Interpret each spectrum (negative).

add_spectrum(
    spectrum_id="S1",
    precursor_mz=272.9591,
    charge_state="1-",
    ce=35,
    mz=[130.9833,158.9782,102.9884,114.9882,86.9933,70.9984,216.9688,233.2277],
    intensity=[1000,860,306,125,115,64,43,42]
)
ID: Likely inorganic or metal-containing ion. RT = 0.5 min

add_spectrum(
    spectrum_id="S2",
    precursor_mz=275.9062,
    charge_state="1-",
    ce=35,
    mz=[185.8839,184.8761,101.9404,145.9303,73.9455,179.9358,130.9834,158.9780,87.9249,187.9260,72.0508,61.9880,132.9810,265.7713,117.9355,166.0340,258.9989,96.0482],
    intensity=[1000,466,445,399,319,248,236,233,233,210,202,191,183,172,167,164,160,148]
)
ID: Likely inorganic or metal-containing ion. RT = 0.5 min

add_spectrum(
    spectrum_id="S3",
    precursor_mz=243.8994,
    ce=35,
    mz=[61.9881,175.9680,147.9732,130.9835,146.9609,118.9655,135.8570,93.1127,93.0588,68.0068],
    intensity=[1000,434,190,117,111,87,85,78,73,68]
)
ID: Likely inorganic or metal-containing ion. The spectrum may be mixed. RT = 0.5 min

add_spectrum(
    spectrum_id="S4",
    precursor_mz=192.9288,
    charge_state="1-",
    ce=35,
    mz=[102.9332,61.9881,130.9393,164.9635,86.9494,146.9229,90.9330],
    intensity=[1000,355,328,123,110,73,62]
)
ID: Likely inorganic or metal-containing ion. RT = 0.5 min

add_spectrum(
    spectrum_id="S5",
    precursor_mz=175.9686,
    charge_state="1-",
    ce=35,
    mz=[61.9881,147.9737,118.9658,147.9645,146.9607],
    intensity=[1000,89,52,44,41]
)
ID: Likely inorganic or metal-containing ion. RT = 0.5 min

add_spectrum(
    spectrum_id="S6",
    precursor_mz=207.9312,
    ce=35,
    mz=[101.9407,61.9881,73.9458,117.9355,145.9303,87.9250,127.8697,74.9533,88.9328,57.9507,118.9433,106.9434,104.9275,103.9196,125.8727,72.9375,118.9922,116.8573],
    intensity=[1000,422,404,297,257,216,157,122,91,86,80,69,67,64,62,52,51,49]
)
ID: Likely inorganic or metal-containing ion. RT = 0.5 min

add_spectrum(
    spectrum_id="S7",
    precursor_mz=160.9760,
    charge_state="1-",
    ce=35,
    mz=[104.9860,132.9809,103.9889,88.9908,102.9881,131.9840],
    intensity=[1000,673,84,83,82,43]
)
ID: Likely inorganic or metal-containing ion. RT = 0.5 min

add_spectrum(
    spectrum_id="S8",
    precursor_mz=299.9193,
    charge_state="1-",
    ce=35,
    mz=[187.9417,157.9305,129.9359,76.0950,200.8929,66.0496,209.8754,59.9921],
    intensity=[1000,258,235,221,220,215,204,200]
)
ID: Likely inorganic or metal-containing ion. RT = 0.5 min

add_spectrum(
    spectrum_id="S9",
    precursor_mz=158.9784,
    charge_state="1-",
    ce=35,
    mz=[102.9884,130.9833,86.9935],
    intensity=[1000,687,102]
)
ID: Probably not a sample metabolite as such: magnesium adduct ion, MgC3H3O6-. RT = 0.5 min

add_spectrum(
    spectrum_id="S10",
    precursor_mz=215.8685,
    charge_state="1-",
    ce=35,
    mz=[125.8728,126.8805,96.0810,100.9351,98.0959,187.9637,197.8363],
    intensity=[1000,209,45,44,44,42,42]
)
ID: Likely inorganic or metal-containing ion. This scan alone may not settle the call. RT = 0.5 min

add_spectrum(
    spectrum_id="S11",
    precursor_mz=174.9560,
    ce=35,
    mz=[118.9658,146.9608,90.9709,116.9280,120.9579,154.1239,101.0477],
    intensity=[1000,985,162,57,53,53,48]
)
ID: Probably not a sample metabolite as such: calcium adduct ion, CaC3H3O6-. RT = 0.5 min

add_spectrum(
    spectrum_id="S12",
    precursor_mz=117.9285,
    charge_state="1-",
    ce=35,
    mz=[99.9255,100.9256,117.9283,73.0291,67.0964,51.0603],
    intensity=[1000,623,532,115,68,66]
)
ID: Likely inorganic or metal-containing ion. RT = 0.5 min

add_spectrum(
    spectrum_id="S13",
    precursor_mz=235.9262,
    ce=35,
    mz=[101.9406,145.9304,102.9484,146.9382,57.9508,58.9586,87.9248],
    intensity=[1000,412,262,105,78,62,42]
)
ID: Likely inorganic or metal-containing ion. RT = 0.5 min

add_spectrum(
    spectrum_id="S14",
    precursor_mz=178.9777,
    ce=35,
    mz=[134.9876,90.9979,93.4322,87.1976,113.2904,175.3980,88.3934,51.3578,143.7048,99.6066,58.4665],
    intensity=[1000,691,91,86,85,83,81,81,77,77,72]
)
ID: Likely inorganic or metal-containing ion. This scan alone may not settle the call. RT = 0.5 min

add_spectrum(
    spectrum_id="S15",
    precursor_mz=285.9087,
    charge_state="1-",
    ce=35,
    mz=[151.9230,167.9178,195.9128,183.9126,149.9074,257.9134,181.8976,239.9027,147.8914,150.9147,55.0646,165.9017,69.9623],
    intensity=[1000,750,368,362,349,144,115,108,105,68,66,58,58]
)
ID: Likely inorganic or metal-containing ion. RT = 0.5 min

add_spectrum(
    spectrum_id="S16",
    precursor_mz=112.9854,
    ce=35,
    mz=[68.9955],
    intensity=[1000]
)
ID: Likely Trifluoroacetic acid, O=C(O)C(F)(F)F (C2HF3O2, [M-H]-). This scan alone may not settle the call. RT = 0.5 min.
Fragment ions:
  68.9955 CF3- loss of CO2
Ranked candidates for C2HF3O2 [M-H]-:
  Trifluoroacetic acid, O=C(O)C(F)(F)F, p=76%
  not listed, p=24%

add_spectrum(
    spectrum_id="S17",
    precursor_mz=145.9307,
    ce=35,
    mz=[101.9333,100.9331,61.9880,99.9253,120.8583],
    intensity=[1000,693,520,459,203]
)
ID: Likely inorganic or metal-containing ion. RT = 0.5 min

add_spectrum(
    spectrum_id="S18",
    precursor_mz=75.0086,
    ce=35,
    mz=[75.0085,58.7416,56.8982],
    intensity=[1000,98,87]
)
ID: Composition C2H3O3-; not identified further. This scan alone may not settle the call. RT = 0.5 min

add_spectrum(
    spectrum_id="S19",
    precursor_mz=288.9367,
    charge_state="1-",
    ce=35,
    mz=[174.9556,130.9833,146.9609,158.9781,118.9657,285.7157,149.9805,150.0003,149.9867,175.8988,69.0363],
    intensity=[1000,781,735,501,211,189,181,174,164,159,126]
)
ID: Likely inorganic or metal-containing ion. RT = 0.6 min

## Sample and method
Organism or sample type: Vibrio cholerae
Acquired on: Thermo Fusion Orbitrap
Material: bacterial cells
Method: rp neg
Strain: N16961 background
Run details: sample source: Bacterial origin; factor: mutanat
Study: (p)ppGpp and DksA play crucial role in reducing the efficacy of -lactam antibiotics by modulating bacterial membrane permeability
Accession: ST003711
